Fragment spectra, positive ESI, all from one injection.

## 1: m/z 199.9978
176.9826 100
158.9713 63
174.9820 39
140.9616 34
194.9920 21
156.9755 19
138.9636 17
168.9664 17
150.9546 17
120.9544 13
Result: Reads as inorganic or metal-containing ion. Estimated probability 0.80. It comes off at 3.9 min.

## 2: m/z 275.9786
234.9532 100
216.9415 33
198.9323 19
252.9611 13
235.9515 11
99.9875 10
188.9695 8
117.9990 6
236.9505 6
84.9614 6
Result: Reads as inorganic or metal-containing ion. Estimated probability 0.80. It comes off at 4.2 min.

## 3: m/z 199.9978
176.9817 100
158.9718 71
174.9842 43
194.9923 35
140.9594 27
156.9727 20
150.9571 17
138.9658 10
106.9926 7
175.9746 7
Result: Reads as inorganic or metal-containing ion. Estimated probability 0.80. It comes off at 4.6 min.

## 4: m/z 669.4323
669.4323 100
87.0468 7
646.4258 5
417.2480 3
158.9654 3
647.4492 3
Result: Best ion formula, uncertain: C40H61O8+. This scan alone may not settle the call. It comes off at 9.5 min.

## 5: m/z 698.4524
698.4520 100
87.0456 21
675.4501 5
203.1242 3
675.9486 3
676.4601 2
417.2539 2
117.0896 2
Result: Reads as siloxane background ion. This scan alone may not settle the call. Estimated probability 0.93. It comes off at 9.7 min.

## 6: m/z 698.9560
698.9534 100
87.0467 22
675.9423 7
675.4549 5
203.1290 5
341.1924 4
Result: Reads as siloxane background ion. This scan alone may not settle the call. Estimated probability 0.92. It comes off at 9.7 min.

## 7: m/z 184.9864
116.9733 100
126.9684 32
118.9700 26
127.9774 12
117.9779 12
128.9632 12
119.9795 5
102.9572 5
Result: Reads as inorganic or metal-containing ion. Estimated probability 0.80. It comes off at 10.6 min.

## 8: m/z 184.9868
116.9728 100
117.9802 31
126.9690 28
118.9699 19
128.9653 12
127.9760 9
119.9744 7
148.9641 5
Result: Reads as inorganic or metal-containing ion. Estimated probability 0.80. It comes off at 11.1 min.

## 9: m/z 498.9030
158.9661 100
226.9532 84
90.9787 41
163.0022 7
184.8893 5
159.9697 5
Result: Reads as salt cluster ion (C7H3O10F6Na6+). Estimated probability 0.96. It comes off at 11.4 min.

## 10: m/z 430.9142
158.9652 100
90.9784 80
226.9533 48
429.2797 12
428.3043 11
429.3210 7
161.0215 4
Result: Reads as salt cluster ion (C6H6O12Na7+). Estimated probability 0.84. It comes off at 11.4 min.

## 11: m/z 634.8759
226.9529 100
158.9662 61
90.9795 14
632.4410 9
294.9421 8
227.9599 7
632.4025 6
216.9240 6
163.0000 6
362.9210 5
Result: Reads as inorganic or metal-containing ion. Estimated probability 0.80. It comes off at 11.4 min.

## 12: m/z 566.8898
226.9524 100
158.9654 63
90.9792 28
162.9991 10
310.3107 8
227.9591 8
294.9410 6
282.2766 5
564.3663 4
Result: Reads as inorganic or metal-containing ion. Estimated probability 0.80. It comes off at 11.5 min.

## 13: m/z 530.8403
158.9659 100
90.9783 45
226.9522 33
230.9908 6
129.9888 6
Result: Reads as salt cluster ion (C5H9O12Cl2Na7K+). Estimated probability 0.85. It comes off at 11.7 min.

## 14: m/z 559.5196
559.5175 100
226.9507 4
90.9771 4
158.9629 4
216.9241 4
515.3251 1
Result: Ion formula C34H68N2NaO2+; adduct and structure open. This ion alone may not settle the call. It comes off at 11.7 min.

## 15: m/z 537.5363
282.2810 100 C18H36NO+
299.3080 26 C18H39N2O+
283.2841 19
281.2973 16 C18H37N2+
163.0004 7
300.3151 4
284.2887 3
254.2518 3
200.9547 3
129.9894 3
Result: [M+H]+ of C34H68N2O2; a weak lead is N-[2-(hexadecanoylamino)ethyl]hexadecanamide, CCCCCCCCCCCCCCCC(=O)NCCNC(=O)CCCCCCCCCCCCCCC or something close to it. Likely class: Fatty Acyls. Estimated probability 0.68. It comes off at 11.8 min.
Structure candidates for C34H68N2O2 [M+H]+, most likely first: N-[2-(hexadecanoylamino)ethyl]hexadecanamide, CCCCCCCCCCCCCCCC(=O)NCCNC(=O)CCCCCCCCCCCCCCC: 0.68; not listed: 0.32

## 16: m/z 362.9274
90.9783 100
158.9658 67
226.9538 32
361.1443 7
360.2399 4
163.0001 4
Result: Reads as inorganic or metal-containing ion. Estimated probability 0.80. It comes off at 11.9 min.

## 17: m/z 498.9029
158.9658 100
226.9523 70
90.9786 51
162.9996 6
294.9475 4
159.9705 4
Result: Reads as salt cluster ion (C7H3O10F6Na6+). Estimated probability 0.96. It comes off at 11.9 min.

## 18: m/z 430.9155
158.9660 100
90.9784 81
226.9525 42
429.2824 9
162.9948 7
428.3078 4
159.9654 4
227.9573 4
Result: Reads as salt cluster ion (C6H6O12Na7+). Estimated probability 0.84. It comes off at 11.9 min.

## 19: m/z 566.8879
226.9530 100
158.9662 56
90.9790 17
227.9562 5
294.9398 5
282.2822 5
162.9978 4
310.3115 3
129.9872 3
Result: Reads as inorganic or metal-containing ion. Estimated probability 0.80. It comes off at 12.0 min.

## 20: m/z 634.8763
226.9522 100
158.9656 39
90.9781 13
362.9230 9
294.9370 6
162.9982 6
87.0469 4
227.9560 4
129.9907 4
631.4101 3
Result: Reads as inorganic or metal-containing ion. Estimated probability 0.80. It comes off at 12.0 min.

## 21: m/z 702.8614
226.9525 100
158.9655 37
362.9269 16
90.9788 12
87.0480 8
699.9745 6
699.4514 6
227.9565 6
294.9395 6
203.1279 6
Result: Reads as salt cluster ion (C7H14O21P2Na9+). This scan alone may not settle the call. Estimated probability 0.80. It comes off at 12.1 min.

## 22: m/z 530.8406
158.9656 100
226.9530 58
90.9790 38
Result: Reads as salt cluster ion (C5H9O12Cl2Na7K+). Estimated probability 0.85. It comes off at 12.2 min.

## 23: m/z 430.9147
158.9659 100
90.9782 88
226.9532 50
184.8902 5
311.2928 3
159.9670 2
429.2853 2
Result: Reads as salt cluster ion (C6H6O12Na7+). Estimated probability 0.84. It comes off at 12.3 min.

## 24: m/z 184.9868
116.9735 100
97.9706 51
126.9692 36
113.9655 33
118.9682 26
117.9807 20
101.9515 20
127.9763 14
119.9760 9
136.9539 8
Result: Reads as inorganic or metal-containing ion. Estimated probability 0.80. It comes off at 12.4 min.

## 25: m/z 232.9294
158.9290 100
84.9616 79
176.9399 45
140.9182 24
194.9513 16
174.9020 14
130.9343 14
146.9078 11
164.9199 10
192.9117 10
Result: Reads as inorganic or metal-containing ion. Estimated probability 0.80. It comes off at 12.4 min.

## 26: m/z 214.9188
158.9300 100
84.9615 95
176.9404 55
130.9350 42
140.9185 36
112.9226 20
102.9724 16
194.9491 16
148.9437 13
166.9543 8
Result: Reads as inorganic or metal-containing ion. Estimated probability 0.80. It comes off at 12.4 min.

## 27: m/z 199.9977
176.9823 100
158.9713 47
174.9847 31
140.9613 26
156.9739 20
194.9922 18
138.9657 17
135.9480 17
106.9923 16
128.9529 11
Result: Reads as inorganic or metal-containing ion. Estimated probability 0.80. It comes off at 12.5 min.

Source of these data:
Instrument: maXis
Sample metadata: method: C18 reversed-phase UHPLC, positive mode, maXis Impact; run type: blank
Dataset: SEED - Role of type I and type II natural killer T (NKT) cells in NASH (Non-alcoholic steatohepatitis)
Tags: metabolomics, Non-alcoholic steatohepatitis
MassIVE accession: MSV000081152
